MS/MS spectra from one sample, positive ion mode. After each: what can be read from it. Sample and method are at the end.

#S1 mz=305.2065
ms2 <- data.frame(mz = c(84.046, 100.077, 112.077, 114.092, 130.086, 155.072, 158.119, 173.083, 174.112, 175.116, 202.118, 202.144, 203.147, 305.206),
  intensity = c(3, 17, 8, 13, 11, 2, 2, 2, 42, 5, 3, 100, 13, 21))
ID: Tentative formulas, best first: C14H29N2O5+ (83% of fragment height). If right, neutral C14H28N2O5, [M+H]+. If C14H29N2O5+: fragments: 202.144 C10H20NO3+, 174.112 C8H16NO3+, 130.086 C6H12NO2+, 114.092 C6H12NO+, 112.077 C6H10NO+, 100.077 C5H10NO+. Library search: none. RT = 0.6 min

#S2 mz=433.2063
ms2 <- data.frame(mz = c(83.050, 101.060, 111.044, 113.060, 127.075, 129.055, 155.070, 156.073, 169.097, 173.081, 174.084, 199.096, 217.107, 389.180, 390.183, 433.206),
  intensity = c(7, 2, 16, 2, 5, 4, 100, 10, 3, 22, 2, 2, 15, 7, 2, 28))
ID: [M+H]+ of C20H32O10; best candidate, uncertain: 1,4,7,14,17,20-hexaoxacyclohexacosane-8,13,21,26-tetrone, O=C1CCCCC(=O)OCCOCCOC(=O)CCCCC(=O)OCCOCCO1. Estimated probability 0.67. RT = 0.5 min.
Assigned peaks: 83.050 C5H7O+ | 111.044 C6H7O2+ | 127.075 C7H11O2+ | 129.055 C6H9O3+ | 173.081 C8H13O4+ | 217.107 C10H17O5+ | 389.180 C18H29O9+ | 433.206 precursor
Structure candidates for C20H32O10 [M+H]+, most likely first: 67% 1,4,7,14,17,20-hexaoxacyclohexacosane-8,13,21,26-tetrone, O=C1CCCCC(=O)OCCOCCOC(=O)CCCCC(=O)OCCOCCO1 | 33% something else

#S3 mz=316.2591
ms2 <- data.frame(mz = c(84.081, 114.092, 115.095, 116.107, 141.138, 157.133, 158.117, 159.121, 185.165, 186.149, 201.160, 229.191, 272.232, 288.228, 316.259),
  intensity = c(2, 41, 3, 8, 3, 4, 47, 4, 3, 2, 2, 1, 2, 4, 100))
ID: Small ions: 141.138 C8H17N2+. Tentative formulas, best first: C16H34N3O3+ (86% of fragment height). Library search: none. RT = 0.5 min

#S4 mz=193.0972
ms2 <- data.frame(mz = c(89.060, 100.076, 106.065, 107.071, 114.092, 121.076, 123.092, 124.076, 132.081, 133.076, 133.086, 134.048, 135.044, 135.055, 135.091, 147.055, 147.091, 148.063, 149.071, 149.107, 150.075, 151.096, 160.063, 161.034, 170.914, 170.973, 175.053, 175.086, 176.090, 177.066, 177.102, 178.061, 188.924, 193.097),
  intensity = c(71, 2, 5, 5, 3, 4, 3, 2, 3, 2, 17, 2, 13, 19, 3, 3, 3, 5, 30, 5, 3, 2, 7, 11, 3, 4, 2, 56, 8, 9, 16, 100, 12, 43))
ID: Ion C10H13N2O2+, likely [M+H]+ of C10H12N2O2; structure open. Estimated probability 0.85. RT = 0.6 min.
Assigned peaks: 106.065 C7H8N+ | 135.044 C8H7O2+ | 135.055 C7H7N2O+ | 149.071 C8H9N2O+ | 149.107 C9H13N2+ | 175.086 C10H11N2O+ | 177.066 C9H9N2O2+ | 193.097 precursor

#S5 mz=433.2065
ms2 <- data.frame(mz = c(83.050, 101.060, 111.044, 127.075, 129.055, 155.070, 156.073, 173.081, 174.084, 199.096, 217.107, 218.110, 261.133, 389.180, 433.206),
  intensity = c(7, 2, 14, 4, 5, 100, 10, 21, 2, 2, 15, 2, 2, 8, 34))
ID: [M+H]+ of C20H32O10; best candidate, uncertain: 1,4,7,14,17,20-hexaoxacyclohexacosane-8,13,21,26-tetrone, O=C1CCCCC(=O)OCCOCCOC(=O)CCCCC(=O)OCCOCCO1. Likely class: Carboxylic acids and derivatives. Estimated probability 0.67. RT = 0.6 min.
Assigned peaks: 83.050 C5H7O+ | 111.044 C6H7O2+ | 127.075 C7H11O2+ | 129.055 C6H9O3+ | 173.081 C8H13O4+ | 217.107 C10H17O5+ | 389.180 C18H29O9+ | 433.206 precursor
Structure candidates for C20H32O10 [M+H]+, most likely first: 67% 1,4,7,14,17,20-hexaoxacyclohexacosane-8,13,21,26-tetrone, O=C1CCCCC(=O)OCCOCCOC(=O)CCCCC(=O)OCCOCCO1 | 33% something else

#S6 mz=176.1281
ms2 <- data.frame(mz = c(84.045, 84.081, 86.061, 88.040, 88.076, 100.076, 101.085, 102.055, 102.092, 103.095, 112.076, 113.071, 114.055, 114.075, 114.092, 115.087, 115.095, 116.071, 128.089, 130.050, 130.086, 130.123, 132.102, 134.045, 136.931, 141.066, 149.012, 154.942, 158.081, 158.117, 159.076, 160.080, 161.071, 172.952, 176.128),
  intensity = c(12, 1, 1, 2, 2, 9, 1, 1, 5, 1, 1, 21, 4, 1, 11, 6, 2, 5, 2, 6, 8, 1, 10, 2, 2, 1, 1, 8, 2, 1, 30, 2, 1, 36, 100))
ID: Tentative composition C8H18NO3+. RT = 0.4 min

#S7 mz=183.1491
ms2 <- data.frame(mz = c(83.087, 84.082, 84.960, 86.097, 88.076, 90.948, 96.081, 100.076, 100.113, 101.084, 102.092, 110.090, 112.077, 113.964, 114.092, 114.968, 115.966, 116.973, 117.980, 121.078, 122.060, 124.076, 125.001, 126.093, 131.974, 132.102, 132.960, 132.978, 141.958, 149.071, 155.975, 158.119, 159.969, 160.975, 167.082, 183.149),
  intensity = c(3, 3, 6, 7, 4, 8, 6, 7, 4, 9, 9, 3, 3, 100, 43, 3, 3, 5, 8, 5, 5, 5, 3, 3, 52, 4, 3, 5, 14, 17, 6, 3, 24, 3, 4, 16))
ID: Ion formula C10H19N2O+; adduct and structure open. This scan alone may not settle the call. Some main peaks are unassigned, so the spectrum may be mixed. RT = 0.6 min

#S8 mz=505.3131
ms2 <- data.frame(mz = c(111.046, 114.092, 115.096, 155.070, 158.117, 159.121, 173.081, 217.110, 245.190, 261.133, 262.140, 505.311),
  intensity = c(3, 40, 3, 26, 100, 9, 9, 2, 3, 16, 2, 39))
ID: Tentative composition C24H45N2O9+. Estimated probability 0.50. RT = 0.5 min.
Assigned peaks: 114.092 C6H12NO+ | 158.117 C8H16NO2+ | 173.081 C8H13O4+ | 261.133 C12H21O6+ | 505.311 precursor

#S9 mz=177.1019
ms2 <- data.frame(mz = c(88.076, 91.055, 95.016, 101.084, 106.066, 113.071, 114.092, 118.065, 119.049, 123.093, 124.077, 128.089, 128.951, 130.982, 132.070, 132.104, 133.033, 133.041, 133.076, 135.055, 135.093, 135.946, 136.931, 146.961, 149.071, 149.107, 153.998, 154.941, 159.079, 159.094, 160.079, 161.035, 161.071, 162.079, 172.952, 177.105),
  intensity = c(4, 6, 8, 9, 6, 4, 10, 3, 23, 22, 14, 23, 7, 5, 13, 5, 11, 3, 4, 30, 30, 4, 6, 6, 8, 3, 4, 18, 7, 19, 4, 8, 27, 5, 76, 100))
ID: Ion C10H13N2O+, likely [M+H]+ of C10H12N2O; structure open. Estimated probability 0.84. RT = 0.5 min.
Assigned peaks: 88.076 C4H10NO+ | 91.055 C7H7+ | 106.066 C7H8N+ | 113.071 C5H9N2O+ | 118.065 C8H8N+ | 119.049 C8H7O+ | 123.093 C7H11N2+ | 124.077 C7H10NO+ | 133.041 C7H5N2O+ | 133.076 C8H9N2+ | 135.055 C7H7N2O+ | 135.093 C8H11N2+ | 149.071 C8H9N2O+ | 149.107 C9H13N2+ | 159.094 C10H11N2+ | 161.071 C9H9N2O+ | 177.105 precursor

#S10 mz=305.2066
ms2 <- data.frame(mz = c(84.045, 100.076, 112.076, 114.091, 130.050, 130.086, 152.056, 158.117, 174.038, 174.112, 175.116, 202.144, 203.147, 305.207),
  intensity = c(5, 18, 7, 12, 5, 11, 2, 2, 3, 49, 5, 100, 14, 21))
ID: Small ions: 84.045 C4H6NO+. Tentative formulas, best first: C14H29N2O5+ (81% of fragment height). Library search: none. RT = 0.5 min

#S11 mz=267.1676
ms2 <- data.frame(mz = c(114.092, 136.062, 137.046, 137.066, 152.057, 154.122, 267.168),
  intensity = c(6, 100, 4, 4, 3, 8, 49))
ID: Tentative formulas, best first: C14H23N2O3+ (84% of fragment height). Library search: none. RT = 0.5 min

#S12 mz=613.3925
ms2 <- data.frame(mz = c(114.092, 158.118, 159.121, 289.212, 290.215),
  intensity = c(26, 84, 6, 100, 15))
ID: Tentative formulas, best first: C28H57N2O12+ (87% of fragment height). If C28H57N2O12+: assigned ions: 289.212 C14H29N2O4+, 158.118 C8H16NO2+, 114.092 C6H12NO+. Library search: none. RT = 0.4 min

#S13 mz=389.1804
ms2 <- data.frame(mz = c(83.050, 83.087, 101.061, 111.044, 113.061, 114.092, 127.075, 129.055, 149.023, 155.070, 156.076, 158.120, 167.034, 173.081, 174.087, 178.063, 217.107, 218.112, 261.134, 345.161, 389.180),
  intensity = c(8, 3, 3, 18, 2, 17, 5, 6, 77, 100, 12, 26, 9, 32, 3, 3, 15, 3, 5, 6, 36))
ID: [M+H]+ of C18H28O9; best candidate, uncertain: 1,4,7,14,17-pentaoxacyclotricosane-8,13,18,23-tetrone, O=C1CCCCC(=O)OCCOC(=O)CCCCC(=O)OCCOCCO1. Estimated probability 0.64. RT = 0.6 min.
Assigned peaks: 83.050 C5H7O+ | 111.044 C6H7O2+ | 127.075 C7H11O2+ | 129.055 C6H9O3+ | 149.023 C8H5O3+ | 167.034 C8H7O4+ | 173.081 C8H13O4+ | 217.107 C10H17O5+ | 261.134 C12H21O6+ | 389.180 precursor
Structure candidates for C18H28O9 [M+H]+, most likely first: 64% 1,4,7,14,17-pentaoxacyclotricosane-8,13,18,23-tetrone, O=C1CCCCC(=O)OCCOC(=O)CCCCC(=O)OCCOCCO1 | 36% something else

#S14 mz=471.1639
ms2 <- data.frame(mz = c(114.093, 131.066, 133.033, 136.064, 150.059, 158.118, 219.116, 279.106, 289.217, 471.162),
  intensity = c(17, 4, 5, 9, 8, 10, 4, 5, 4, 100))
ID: Ion formula C20H32KO10+; adduct and structure open. This ion alone may not settle the call. RT = 0.6 min

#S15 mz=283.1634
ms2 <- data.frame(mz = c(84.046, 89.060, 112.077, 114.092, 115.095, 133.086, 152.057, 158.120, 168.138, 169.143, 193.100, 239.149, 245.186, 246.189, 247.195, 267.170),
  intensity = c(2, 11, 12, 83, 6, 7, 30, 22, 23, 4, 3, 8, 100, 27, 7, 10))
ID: Tentative composition C12H24N2NaO4+. This ion alone may not settle the call. Estimated probability 0.63. RT = 0.6 min.
Assigned peaks: 89.060 C4H9O2+ | 112.077 C6H10NO+ | 114.092 C6H12NO+ | 133.086 C6H13O3+ | 168.138 C10H18NO+

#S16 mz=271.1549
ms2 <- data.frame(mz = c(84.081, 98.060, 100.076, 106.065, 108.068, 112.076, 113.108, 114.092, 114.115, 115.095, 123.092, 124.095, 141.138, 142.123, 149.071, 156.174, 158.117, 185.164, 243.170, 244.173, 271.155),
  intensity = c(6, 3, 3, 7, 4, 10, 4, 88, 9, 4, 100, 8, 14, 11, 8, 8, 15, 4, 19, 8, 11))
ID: Ion C15H19N4O+, likely [M+H]+ of C15H18N4O; structure open. Estimated probability 0.74. RT = 0.5 min.
Assigned peaks: 84.081 C5H10N+ | 106.065 C7H8N+ | 112.076 C6H10NO+ | 113.108 C6H13N2+ | 114.092 C6H12NO+ | 123.092 C7H11N2+ | 149.071 C8H9N2O+ | 271.155 precursor
Structure candidates for C15H18N4O [M+H]+, most likely first: 36% 1,3-bis(5-amino-2-methylphenyl)urea, Cc1ccc(N)cc1NC(=O)Nc1cc(N)ccc1C | 9% 1,3-bis(3-amino-4-methylphenyl)urea, Cc1ccc(NC(=O)Nc2ccc(C)c(N)c2)cc1N | 4% 1,3-bis(3-amino-2-methylphenyl)urea, Cc1c(N)cccc1NC(=O)Nc1cccc(N)c1C | 51% something else

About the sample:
Organism or sample type: Homo sapiens
Mass spectrometer: Q Exactive
Preparation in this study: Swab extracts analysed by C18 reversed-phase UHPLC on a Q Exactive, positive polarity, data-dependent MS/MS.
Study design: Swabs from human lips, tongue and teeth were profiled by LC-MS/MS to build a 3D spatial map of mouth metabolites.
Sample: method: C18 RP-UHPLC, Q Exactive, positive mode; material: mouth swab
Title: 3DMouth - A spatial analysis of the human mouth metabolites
